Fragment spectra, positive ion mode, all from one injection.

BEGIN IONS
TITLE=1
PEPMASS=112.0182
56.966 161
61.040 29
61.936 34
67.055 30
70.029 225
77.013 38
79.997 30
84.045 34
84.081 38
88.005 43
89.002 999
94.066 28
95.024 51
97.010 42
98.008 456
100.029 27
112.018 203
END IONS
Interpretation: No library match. Formula: undetermined. Retention time: 7.7 min.

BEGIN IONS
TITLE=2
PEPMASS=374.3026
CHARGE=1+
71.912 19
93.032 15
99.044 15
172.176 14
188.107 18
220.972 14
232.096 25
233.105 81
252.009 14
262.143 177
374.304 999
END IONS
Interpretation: Ion formula C22H41NNaO2+; adduct and structure open. This ion alone may not settle the call. Retention time: 7.8 min.

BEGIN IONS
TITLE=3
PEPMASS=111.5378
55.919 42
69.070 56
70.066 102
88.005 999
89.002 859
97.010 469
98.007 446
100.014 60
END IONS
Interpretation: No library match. Formula: undetermined. Retention time: 8.2 min.

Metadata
Mass spectrometer: Q Exactive Plus
Study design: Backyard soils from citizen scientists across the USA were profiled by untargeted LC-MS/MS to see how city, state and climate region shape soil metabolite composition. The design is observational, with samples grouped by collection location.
This injection: extract: methanol/dichloromethane/ethyl acetate/acetonitrile 1:1:1:1; method: C18 reverse phase, positive mode, Q Exactive Plus; state: OK; material: backyard soil; setting: city: Binger
Dataset: Universtiy of Oklahoma USA soils 2019
Keywords: soil, citizen science
